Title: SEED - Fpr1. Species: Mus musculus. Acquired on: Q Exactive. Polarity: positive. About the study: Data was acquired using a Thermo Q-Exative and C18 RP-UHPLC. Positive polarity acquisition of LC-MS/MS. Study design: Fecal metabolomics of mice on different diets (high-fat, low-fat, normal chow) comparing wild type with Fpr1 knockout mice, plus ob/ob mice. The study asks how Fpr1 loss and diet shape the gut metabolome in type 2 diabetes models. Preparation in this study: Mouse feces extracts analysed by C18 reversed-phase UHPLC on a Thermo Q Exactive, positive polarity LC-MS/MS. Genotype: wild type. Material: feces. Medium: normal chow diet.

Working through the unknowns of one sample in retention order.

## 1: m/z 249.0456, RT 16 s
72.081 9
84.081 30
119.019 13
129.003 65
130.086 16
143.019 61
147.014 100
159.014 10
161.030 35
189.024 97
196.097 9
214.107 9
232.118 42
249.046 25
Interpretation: Losses from the precursor: C2H4O2 to 189.024. No confident formula. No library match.

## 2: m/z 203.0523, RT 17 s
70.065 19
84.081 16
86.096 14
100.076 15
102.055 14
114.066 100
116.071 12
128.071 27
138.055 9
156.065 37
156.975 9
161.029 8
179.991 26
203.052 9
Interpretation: By mass alone: 138.055 C7H8NO2+. No confident formula. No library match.

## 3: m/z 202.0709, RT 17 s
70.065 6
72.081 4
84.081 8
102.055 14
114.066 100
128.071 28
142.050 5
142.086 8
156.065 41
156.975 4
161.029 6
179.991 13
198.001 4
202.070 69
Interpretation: Ion formula C8H12NO5+; adduct and structure open.

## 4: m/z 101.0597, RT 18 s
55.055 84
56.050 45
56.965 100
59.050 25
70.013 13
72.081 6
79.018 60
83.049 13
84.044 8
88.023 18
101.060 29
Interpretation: C5H9O2+; most likely C5H8O2 as [M+H]+. No structure assigned. Much of the strong signal is not assigned to this ion.

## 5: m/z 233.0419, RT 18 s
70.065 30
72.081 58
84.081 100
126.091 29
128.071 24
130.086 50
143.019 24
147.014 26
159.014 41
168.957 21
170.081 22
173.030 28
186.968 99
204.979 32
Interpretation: By mass alone: 128.071 C6H10NO2+, 84.081 C5H10N+, 72.081 C4H10N+, 70.065 C4H8N+. Commonly read as 84.081 (lysine or pipecolate immonium), 70.065 (proline immonium), though other structures fit. No confident formula. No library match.

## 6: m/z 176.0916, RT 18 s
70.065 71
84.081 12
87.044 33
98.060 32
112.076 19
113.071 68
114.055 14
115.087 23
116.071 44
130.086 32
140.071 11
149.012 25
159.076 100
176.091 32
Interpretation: C7H14NO4+; most likely C7H13NO4 as [M+H]+. No structure assigned.
Assigned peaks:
- 176.091 precursor
- 140.071 C7H10NO2+ loss of 2 H2O
- 130.086 C6H12NO2+ loss of CH2O2
- 116.071 C5H10NO2+ loss of C2H4O2
- 114.055 C5H8NO2+ loss of C2H6O2
- 112.076 C6H10NO+ loss of CH2O2 + H2O
- 98.060 C5H8NO+ loss of C2H6O3
- 87.044 C4H7O2+ loss of C3H7NO2
- 84.081 C5H10N+ loss of C2H4O4
- 70.065 C4H8N+
Structure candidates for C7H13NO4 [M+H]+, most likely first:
- CC(CC(=O)O)NC(C)C(=O)O (24%)
- Spermidic acid, O=C(O)CCCNCCC(=O)O (11%)
- something else (65%)

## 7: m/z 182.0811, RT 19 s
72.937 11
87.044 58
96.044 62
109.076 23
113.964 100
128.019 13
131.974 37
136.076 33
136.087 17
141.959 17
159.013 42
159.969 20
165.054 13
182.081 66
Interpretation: Ion formula probably C9H12NO3+.

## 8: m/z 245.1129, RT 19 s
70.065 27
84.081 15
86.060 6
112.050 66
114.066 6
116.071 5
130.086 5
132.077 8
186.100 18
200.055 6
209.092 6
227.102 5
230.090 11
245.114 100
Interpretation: C10H17N2O5+; most likely C10H16N2O5 as [M+H]+. No structure assigned.

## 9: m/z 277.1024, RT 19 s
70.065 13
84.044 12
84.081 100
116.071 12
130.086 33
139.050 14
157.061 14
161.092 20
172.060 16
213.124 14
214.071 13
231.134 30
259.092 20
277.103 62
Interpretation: Tentatively .gamma.-Glutamyl-L-glutamic Acid, NC(CCC(=O)NC(CCC(=O)O)C(=O)O)C(=O)O or a related isomer (C10H16N2O7, [M+H]+). A better scan would help confirm this.
Assigned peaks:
- 277.103 precursor
- 259.092 C10H15N2O6+ loss of H2O
- 214.071 C9H12NO5+ loss of CH5NO2
- 172.060 C7H10NO4+
- 161.092 C6H13N2O3+
- 157.061 C6H9N2O3+
- 139.050 C6H7N2O2+
- 130.086 C6H12NO2+
- 116.071 C5H10NO2+
- 84.081 C5H10N+
- 84.044 C4H6NO+
- 70.065 C4H8N+
Structure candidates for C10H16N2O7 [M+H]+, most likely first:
- .gamma.-Glutamyl-L-glutamic Acid, NC(CCC(=O)NC(CCC(=O)O)C(=O)O)C(=O)O (29%)
- Glu-glu, NC(CCC(=O)O)C(=O)NC(CCC(=O)O)C(=O)O (4%)
- something else (67%)

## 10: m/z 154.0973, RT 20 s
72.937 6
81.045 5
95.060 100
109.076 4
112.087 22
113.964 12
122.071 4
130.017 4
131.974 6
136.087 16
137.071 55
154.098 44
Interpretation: [M+H]+ of C7H11N3O, probably N-Acetylhistamine, CC(=O)NCCc1c[nH]cn1.
Assigned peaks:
- 154.098 precursor
- 137.071 C7H9N2O+ loss of NH3
- 136.087 C7H10N3+ loss of H2O
- 112.087 C5H10N3+ loss of C2H2O
- 95.060 C5H7N2+ from *CCc1c[nH]cn1
- 81.045 C4H5N2+ from *Cc1c[nH]cn1
Structure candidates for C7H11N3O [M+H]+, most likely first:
- N-Acetylhistamine, CC(=O)NCCc1c[nH]cn1 (89%)
- something else (11%)

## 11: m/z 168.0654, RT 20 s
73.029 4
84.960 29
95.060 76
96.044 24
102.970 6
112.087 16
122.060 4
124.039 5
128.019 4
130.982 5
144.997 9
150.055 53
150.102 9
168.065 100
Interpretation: Ion formula C8H10NO3+; adduct and structure open.

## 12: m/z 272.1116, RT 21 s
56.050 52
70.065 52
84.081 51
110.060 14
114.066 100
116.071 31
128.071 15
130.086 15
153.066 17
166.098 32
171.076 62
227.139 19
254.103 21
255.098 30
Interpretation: Losses from the precursor: C6H10O5 to 110.060. By mass alone: 130.086 C6H12NO2+, 128.071 C6H10NO2+, 116.071 C5H10NO2+, 114.066 C4H8N3O+, 110.060 C6H8NO+, 84.081 C5H10N+, 70.065 C4H8N+, 56.050 C3H6N+. Commonly read as 84.081 (lysine or pipecolate immonium), 70.065 (proline immonium), though other structures fit. Formula candidates: C11H15N5NaO2+, score 0.08. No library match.

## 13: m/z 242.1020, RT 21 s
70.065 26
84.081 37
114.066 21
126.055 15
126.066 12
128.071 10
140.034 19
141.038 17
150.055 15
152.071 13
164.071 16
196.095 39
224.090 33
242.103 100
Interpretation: C11H16NO5+; most likely C11H15NO5 as [M+H]+. No structure assigned.
Assigned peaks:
- 242.103 precursor
- 164.071 C9H10NO2+ loss of C2H6O3
- 152.071 C8H10NO2+ loss of C3H6O3
- 150.055 C8H8NO2+ loss of C3H8O3
- 140.034 C6H6NO3+
- 128.071 C6H10NO2+
- 126.055 C6H8NO2+
- 84.081 C5H10N+
- 70.065 C4H8N+

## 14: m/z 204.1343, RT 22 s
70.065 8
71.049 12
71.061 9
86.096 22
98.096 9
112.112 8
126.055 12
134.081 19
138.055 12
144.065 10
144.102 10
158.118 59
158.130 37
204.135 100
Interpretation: C8H18N3O3+; most likely C8H17N3O3 as [M+H]+. No structure assigned. A better scan would help confirm this.
Assigned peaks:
- 204.135 precursor
- 158.130 C7H16N3O+ loss of CH2O2
- 144.102 C7H14NO2+ loss of CH4N2O
- 144.065 C6H10NO3+ loss of C2H8N2
- 134.081 C5H12NO3+ loss of C3H6N2
- 126.055 C6H8NO2+ loss of C2H10N2O
- 112.112 C7H14N+ loss of CH4N2O3
- 98.096 C6H12N+
- 86.096 C5H12N+
- 71.061 C3H7N2+
- 71.049 C4H7O+
- 70.065 C4H8N+

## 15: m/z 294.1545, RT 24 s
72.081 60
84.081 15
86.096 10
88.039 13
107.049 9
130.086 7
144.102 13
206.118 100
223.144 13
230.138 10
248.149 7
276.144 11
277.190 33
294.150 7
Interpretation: C12H24NO7+; most likely C12H23NO7 as [M+H]+. No structure assigned.

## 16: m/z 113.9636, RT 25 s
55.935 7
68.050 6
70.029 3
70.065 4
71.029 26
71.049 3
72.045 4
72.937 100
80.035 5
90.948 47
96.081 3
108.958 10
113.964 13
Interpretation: Probably not a sample metabolite as such: iron adduct ion, FeC2H4NO+.

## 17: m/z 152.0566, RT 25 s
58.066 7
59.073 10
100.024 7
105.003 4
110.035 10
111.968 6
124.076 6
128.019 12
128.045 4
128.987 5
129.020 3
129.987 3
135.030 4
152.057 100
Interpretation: Losses from the precursor: NH3 to 135.030. By mass alone: 110.035 C4H4N3O+. No confident formula. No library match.

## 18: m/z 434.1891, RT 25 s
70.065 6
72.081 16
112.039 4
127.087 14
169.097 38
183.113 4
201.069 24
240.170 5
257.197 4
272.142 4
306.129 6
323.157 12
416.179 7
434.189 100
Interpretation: C17H32N5O4S2+; most likely C17H31N5O4S2 as [M+H]+. No structure assigned. Class: Carboxylic acids and derivatives.
Assigned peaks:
- 434.189 precursor
- 416.179 C17H30N5O3S2+ loss of H2O
- 323.157 C12H27N4O2S2+
- 306.129 C12H24N3O2S2+
- 272.142 C12H22N3O2S+
- 257.197 C12H25N4O2+
- 240.170 C12H22N3O2+
- 183.113 C9H15N2O2+
- 169.097 C8H13N2O2+
- 127.087 C6H11N2O+
- 112.039 C5H6NO2+
- 72.081 C4H10N+
- 70.065 C4H8N+

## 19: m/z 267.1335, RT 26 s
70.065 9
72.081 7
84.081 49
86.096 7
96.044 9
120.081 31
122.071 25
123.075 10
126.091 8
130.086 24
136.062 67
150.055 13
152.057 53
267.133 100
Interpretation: Ion formula C13H19N2O4+; adduct and structure open. Class: Carboxylic acids and derivatives. A better scan would help confirm this.
Assigned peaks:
- 267.133 precursor
- 150.055 C8H8NO2+
- 130.086 C6H12NO2+
- 126.091 C7H12NO+
- 120.081 C8H10N+
- 96.044 C5H6NO+
- 86.096 C5H12N+
- 84.081 C5H10N+
- 72.081 C4H10N+
- 70.065 C4H8N+
Structure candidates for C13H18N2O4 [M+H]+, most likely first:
- CC(=O)NC(CCCCn1ccc(=O)cc1)C(=O)O (in silico) (10%)
- CC(=O)NC(CCCC[n+]1cccc(O)c1)C(=O)[O-] (in silico) (3%)
- something else (87%)

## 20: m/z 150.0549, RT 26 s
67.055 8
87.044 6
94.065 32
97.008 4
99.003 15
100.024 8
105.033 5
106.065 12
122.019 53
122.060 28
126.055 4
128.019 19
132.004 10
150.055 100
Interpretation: Ion formula C8H8NO2+; adduct and structure open.

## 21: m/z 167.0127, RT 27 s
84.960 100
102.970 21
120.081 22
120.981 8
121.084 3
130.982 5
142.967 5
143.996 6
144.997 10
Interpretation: Probably not a sample metabolite as such: calcium adduct ion, CaC5H7N2O2+.

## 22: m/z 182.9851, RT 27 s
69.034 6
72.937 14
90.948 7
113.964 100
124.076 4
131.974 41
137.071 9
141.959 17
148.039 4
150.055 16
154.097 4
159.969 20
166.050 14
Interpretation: Likely inorganic or metal-containing ion.

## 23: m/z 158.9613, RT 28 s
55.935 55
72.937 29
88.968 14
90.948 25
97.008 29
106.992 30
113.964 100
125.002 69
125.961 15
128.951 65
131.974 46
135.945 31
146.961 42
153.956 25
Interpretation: Likely inorganic or metal-containing ion.

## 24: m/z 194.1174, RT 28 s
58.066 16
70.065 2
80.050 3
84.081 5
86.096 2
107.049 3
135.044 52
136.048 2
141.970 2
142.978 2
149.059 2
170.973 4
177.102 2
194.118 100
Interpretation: [M]+ of C11H16NO2; best candidate, uncertain: (4-carboxyphenyl)methyl-trimethylazanium, C[N+](C)(C)Cc1ccc(C(=O)O)cc1.
Assigned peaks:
- 194.118 precursor
- 135.044 C8H7O2+ loss of C3H9N
- 107.049 C7H7O+ loss of C4H9NO
- 84.081 C5H10N+
- 80.050 C5H6N+
- 70.065 C4H8N+
- 58.066 C3H8N+
Structure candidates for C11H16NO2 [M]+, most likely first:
- (4-carboxyphenyl)methyl-trimethylazanium, C[N+](C)(C)Cc1ccc(C(=O)O)cc1 (54%)
- (3-carboxyphenyl)methyl-trimethylazanium, C[N+](C)(C)Cc1cccc(C(=O)O)c1 (6%)
- something else (40%)

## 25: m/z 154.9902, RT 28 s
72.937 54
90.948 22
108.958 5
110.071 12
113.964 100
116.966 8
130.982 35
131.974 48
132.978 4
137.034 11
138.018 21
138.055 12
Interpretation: Likely inorganic or metal-containing ion.

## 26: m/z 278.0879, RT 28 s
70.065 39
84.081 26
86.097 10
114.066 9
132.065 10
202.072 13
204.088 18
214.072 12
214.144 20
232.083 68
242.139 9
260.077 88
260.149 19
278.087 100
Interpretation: Losses from the precursor: H2O to 260.077, CH2O2 to 232.083, CH2O2 + H2O to 214.072, C2H2O3 to 204.088. By mass alone: 132.065 C5H10NO3+, 86.097 C5H12N+, 84.081 C5H10N+, 70.065 C4H8N+. Commonly read as 84.081 (lysine or pipecolate immonium), 70.065 (proline immonium), though other structures fit. Formula candidates: C11H20NO3S2+, score 0.12. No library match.

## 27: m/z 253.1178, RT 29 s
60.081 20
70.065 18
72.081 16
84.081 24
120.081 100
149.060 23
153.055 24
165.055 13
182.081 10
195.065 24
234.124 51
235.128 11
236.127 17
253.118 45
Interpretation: C12H17N2O4+; most likely C12H16N2O4 as [M+H]+. No structure assigned.
Assigned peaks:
- 253.118 precursor
- 195.065 C10H11O4+ loss of C2H6N2
- 182.081 C9H12NO3+ loss of C3H5NO
- 165.055 C9H9O3+ loss of C3H8N2O
- 153.055 C8H9O3+
- 149.060 C9H9O2+
- 120.081 C8H10N+
- 84.081 C5H10N+
- 72.081 C4H10N+
- 70.065 C4H8N+
- 60.081 C3H10N+
Structure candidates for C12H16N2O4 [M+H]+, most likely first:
- H-Phe-Ser-OH, NC(Cc1ccccc1)C(=O)NC(CO)C(=O)O (21%)
- Ser-phe, NC(CO)C(=O)NC(Cc1ccccc1)C(=O)O (3%)
- something else (76%)

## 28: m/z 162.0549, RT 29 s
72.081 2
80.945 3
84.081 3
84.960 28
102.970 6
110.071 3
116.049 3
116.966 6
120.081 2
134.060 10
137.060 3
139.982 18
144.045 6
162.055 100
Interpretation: Ion formula probably C9H8NO2+. May be an in-source fragment.

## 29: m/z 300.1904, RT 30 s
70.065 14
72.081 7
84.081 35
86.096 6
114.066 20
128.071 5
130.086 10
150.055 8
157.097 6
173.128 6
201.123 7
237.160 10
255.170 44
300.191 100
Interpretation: Ion formula probably C14H26N3O4+. This ion alone may not settle the call.
Assigned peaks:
- 300.191 precursor
- 255.170 C13H23N2O3+ loss of CH3NO
- 237.160 C13H21N2O2+ loss of CH5NO2
- 201.123 C9H17N2O3+ loss of C5H9NO
- 173.128 C8H17N2O2+
- 157.097 C7H13N2O2+
- 150.055 C8H8NO2+
- 130.086 C6H12NO2+
- 128.071 C6H10NO2+
- 114.066 C4H8N3O+
- 86.096 C5H12N+
- 84.081 C5H10N+
- 72.081 C4H10N+
- 70.065 C4H8N+
